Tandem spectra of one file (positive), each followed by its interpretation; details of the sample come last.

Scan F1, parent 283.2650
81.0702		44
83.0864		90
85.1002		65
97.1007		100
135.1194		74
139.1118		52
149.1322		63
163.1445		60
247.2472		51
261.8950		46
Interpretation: Ion formula probably C18H35O2+. Much of the strong signal is not assigned to this ion. tR 7.3 min.

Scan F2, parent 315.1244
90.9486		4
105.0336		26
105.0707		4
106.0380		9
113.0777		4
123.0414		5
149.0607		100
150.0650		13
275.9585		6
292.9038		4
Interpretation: [M+H]+ of C18H18O5; best candidate, uncertain: Diethylene glycol dibenzoate, O=C(OCCOCCOC(=O)c1ccccc1)c1ccccc1. Likely class: Benzene and substituted derivatives. This scan alone may not settle the call. tR 7.4 min.
Assigned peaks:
- m/z 105.0336 C7H5O+
- m/z 149.0607 C9H9O2+
Ranked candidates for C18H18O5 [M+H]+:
- 0.67 Diethylene glycol dibenzoate, O=C(OCCOCCOC(=O)c1ccccc1)c1ccccc1
- 0.33 none of these

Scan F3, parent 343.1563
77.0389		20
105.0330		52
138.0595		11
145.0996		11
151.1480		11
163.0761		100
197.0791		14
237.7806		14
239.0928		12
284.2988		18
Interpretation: Likely Di(propylene glycol) dibenzoate, CC(COCC(C)OC(=O)c1ccccc1)OC(=O)c1ccccc1 or a close isomer (C20H22O5, [M+H]+). Likely class: Benzene and substituted derivatives. tR 7.4 min.
Assigned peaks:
- m/z 77.0389 C6H5+
- m/z 105.0330 C7H5O+
- m/z 163.0761 C10H11O2+
- m/z 239.0928 C12H15O5+
Ranked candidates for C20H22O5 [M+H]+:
- 0.43 Di(propylene glycol) dibenzoate, CC(COCC(C)OC(=O)c1ccccc1)OC(=O)c1ccccc1
- 0.07 3-(2-benzoyloxypropoxy)propyl benzoate, CC(COCCCOC(=O)c1ccccc1)OC(=O)c1ccccc1
- 0.06 2-(2-benzoyloxypropoxy)propyl benzoate, CC(COC(=O)c1ccccc1)OCC(C)OC(=O)c1ccccc1
- 0.44 none of these

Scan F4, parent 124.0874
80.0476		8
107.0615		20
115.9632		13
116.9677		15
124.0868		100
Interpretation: Likely formula C6H9N3 ([M+H]+, ion C6H10N3+). tR 7.4 min.

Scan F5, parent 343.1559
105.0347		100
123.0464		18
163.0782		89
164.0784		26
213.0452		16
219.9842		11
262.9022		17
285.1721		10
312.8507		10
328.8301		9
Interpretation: [M+H]+ of C20H22O5; best candidate, uncertain: Di(propylene glycol) dibenzoate, CC(COCC(C)OC(=O)c1ccccc1)OC(=O)c1ccccc1. Much of the strong signal is not assigned to this ion. tR 7.5 min.

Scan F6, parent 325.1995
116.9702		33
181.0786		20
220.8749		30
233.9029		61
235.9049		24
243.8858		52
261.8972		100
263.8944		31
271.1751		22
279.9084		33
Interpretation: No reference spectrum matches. No confident formula. tR 7.5 min.

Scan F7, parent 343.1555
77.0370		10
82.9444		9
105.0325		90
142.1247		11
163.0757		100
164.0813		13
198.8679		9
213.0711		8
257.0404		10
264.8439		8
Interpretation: The ion is C20H23O5+. This scan alone may not settle the call. tR 7.6 min.

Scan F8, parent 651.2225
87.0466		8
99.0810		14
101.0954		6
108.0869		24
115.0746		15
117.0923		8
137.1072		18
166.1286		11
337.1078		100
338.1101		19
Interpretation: Ion formula probably C36H36NaO10+. This scan alone may not settle the call. tR 7.6 min.
Assigned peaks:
- m/z 99.0810 C6H11O+
- m/z 101.0954 C6H13O+
- m/z 117.0923 C6H13O2+

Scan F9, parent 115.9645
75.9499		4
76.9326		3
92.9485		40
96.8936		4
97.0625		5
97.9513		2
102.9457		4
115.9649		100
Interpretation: Likely inorganic or metal-containing ion. tR 7.7 min.

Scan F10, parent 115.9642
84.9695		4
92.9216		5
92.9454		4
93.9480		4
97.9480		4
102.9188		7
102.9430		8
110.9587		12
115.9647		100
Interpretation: Likely inorganic or metal-containing ion. This scan alone may not settle the call. tR 7.7 min.

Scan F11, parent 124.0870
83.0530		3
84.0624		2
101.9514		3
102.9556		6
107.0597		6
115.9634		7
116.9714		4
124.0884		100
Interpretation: The ion is C6H10N3+. This scan alone may not settle the call. tR 7.7 min.

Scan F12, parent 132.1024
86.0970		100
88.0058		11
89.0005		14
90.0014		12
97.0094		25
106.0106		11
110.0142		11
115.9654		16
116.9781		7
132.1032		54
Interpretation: Likely formula C6H13NO2 ([M+H]+, ion C6H14NO2+). tR 7.7 min.

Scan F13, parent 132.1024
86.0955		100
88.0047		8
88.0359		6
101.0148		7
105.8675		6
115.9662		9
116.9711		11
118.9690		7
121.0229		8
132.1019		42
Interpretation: The ion is C6H14NO2+. This scan alone may not settle the call. tR 7.7 min.

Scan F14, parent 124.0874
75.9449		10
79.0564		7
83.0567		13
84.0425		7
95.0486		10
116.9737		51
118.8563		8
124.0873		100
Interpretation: Ion formula probably C6H10N3+. This scan alone may not settle the call. tR 7.7 min.

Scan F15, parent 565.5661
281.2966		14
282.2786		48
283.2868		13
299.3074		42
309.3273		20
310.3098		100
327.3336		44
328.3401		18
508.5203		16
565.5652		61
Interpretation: Ion formula probably C36H73N2O2+. tR 7.7 min.
Assigned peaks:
- m/z 281.2966 C18H37N2+
- m/z 282.2786 C18H36NO+
- m/z 299.3074 C18H39N2O+
- m/z 309.3273 C20H41N2+
- m/z 310.3098 C20H40NO+
- m/z 565.5652 C36H73N2O2+ (precursor)
Ranked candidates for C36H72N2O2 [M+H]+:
- 0.33 N-[2-(hexadecanoylamino)ethyl]octadecanamide, CCCCCCCCCCCCCCCCCC(=O)NCCNC(=O)CCCCCCCCCCCCCCC
- 0.16 N-[4-(hexadecanoylamino)butyl]hexadecanamide, CCCCCCCCCCCCCCCC(=O)NCCCCNC(=O)CCCCCCCCCCCCCCC
- 0.51 none of these

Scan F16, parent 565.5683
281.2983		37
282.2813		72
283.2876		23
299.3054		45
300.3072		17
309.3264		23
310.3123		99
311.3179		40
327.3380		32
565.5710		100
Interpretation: Ion formula probably C36H73N2O2+. tR 7.8 min.
Assigned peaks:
- m/z 282.2813 C18H36NO+
- m/z 299.3054 C18H39N2O+
- m/z 309.3264 C20H41N2+
- m/z 310.3123 C20H40NO+
- m/z 327.3380 C20H43N2O+
- m/z 565.5710 C36H73N2O2+ (precursor)
Ranked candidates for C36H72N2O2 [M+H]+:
- 0.31 N-[2-(hexadecanoylamino)ethyl]octadecanamide, CCCCCCCCCCCCCCCCCC(=O)NCCNC(=O)CCCCCCCCCCCCCCC
- 0.11 N-[4-(hexadecanoylamino)butyl]hexadecanamide, CCCCCCCCCCCCCCCC(=O)NCCCCNC(=O)CCCCCCCCCCCCCCC
- 0.58 none of these

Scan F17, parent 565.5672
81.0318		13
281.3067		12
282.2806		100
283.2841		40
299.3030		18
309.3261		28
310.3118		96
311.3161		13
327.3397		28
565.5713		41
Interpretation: Ion formula probably C36H73N2O2+. tR 7.8 min.
Assigned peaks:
- m/z 282.2806 C18H36NO+
- m/z 309.3261 C20H41N2+
- m/z 310.3118 C20H40NO+
- m/z 327.3397 C20H43N2O+
- m/z 565.5713 C36H73N2O2+ (precursor)
Ranked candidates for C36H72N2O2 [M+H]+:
- 0.21 N-[2-(hexadecanoylamino)ethyl]octadecanamide, CCCCCCCCCCCCCCCCCC(=O)NCCNC(=O)CCCCCCCCCCCCCCC
- 0.17 N-[4-(hexadecanoylamino)butyl]hexadecanamide, CCCCCCCCCCCCCCCC(=O)NCCCCNC(=O)CCCCCCCCCCCCCCC
- 0.62 none of these

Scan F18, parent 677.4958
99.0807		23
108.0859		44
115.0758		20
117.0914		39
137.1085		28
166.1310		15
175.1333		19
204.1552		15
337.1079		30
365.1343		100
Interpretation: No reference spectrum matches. No confident formula. By mass alone: 137.1085 C8H13N2+. tR 7.9 min.

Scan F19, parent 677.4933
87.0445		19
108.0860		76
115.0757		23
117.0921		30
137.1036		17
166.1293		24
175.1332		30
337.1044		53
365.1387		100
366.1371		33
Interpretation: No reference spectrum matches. No confident formula. By mass alone: 117.0921 C6H13O2+, 87.0445 C4H7O2+. tR 7.9 min.

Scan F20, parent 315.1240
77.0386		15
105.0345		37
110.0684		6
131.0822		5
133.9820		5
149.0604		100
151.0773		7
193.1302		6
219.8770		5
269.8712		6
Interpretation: [M+H]+ of C18H18O5; a weak lead is Diethylene glycol dibenzoate, O=C(OCCOCCOC(=O)c1ccccc1)c1ccccc1 or something close to it. This scan alone may not settle the call. tR 7.9 min.
Assigned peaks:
- m/z 77.0386 C6H5+
- m/z 105.0345 C7H5O+
- m/z 149.0604 C9H9O2+
Ranked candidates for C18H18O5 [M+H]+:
- 0.42 Diethylene glycol dibenzoate, O=C(OCCOCCOC(=O)c1ccccc1)c1ccccc1
- 0.58 none of these

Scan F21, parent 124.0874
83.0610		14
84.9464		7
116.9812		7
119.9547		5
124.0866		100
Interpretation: Ion formula probably C6H10N3+. tR 7.9 min.

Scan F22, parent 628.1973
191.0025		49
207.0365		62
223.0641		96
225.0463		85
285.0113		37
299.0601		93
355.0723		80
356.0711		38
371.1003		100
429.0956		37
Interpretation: Likely siloxane background ion. This scan alone may not settle the call. tR 7.9 min.

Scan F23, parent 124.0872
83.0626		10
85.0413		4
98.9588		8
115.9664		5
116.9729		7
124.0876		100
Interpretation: Ion formula probably C6H10N3+. tR 7.9 min.

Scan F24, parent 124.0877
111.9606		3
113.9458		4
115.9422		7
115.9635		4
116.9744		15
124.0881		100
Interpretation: Ion formula probably C6H10N3+. This scan alone may not settle the call. tR 7.9 min.

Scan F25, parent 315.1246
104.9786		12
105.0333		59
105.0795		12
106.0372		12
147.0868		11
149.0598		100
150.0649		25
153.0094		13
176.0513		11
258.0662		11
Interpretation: [M+H]+ of C18H18O5; best candidate, uncertain: Diethylene glycol dibenzoate, O=C(OCCOCCOC(=O)c1ccccc1)c1ccccc1. tR 7.9 min.
Assigned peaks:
- m/z 105.0333 C7H5O+
- m/z 149.0598 C9H9O2+
Ranked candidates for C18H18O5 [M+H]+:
- 0.68 Diethylene glycol dibenzoate, O=C(OCCOCCOC(=O)c1ccccc1)c1ccccc1
- 0.32 none of these

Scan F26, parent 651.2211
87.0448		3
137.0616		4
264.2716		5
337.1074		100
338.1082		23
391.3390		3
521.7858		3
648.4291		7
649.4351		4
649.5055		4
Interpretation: Ion formula probably C36H36NaO10+. This scan alone may not settle the call. tR 8.0 min.

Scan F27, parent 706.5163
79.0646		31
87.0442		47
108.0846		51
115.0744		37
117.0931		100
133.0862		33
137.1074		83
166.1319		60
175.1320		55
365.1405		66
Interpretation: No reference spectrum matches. No confident formula. By mass alone: 137.1074 C8H13N2+, 87.0442 C4H7O2+. tR 8.0 min.

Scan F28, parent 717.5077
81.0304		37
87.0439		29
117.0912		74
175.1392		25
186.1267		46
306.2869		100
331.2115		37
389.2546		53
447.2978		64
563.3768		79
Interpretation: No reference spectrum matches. No confident formula. By mass alone: 87.0439 C4H7O2+. tR 8.0 min.

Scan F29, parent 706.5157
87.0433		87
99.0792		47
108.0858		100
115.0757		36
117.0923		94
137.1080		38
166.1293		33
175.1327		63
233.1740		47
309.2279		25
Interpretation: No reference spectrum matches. No confident formula. By mass alone: 137.1080 C8H13N2+, 117.0923 C6H13O2+, 87.0433 C4H7O2+. tR 8.0 min.

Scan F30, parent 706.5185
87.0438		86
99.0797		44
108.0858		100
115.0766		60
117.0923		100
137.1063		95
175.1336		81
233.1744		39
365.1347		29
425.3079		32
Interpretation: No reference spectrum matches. No confident formula. By mass alone: 117.0923 C6H13O2+, 115.0766 C6H11O2+, 87.0438 C4H7O2+. tR 8.1 min.

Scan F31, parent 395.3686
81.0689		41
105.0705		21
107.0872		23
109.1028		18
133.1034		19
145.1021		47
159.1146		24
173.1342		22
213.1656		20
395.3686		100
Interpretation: The ion is C29H47+. This scan alone may not settle the call. tR 8.1 min.

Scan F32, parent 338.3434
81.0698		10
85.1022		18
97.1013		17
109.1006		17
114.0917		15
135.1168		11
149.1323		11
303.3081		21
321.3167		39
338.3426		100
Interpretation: Tentatively the lipid FA 22:1 amide (C22H43NO, [M+H]+). tR 8.1 min.
Assigned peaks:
- m/z 81.0698 C6H9+
- m/z 85.1022 C6H13+
- m/z 97.1013 C7H13+
- m/z 109.1006 C8H13+
- m/z 114.0917 C6H12NO+
- m/z 135.1168 C10H15+
- m/z 149.1323 C11H17+
- m/z 321.3167 C22H41O+
- m/z 338.3426 C22H44NO+ (precursor)

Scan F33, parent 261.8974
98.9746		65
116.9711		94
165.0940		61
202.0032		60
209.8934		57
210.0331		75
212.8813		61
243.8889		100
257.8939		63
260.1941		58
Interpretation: Ion formula probably C4H2BrNNaO6+. This scan alone may not settle the call. tR 8.1 min.

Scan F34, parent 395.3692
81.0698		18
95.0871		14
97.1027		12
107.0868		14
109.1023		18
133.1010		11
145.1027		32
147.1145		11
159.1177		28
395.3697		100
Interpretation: Ion formula probably C29H47+. This scan alone may not settle the call. tR 8.1 min.

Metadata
Species: Homo sapiens
Mass spectrometer: maXis
Preparation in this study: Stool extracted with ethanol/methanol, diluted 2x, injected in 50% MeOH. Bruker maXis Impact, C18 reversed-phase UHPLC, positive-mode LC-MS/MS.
Material: stool
Extract: 90% EtOH
Clinical group: vaginal birth
Treatment: antibiotic use within <1 month
Dataset: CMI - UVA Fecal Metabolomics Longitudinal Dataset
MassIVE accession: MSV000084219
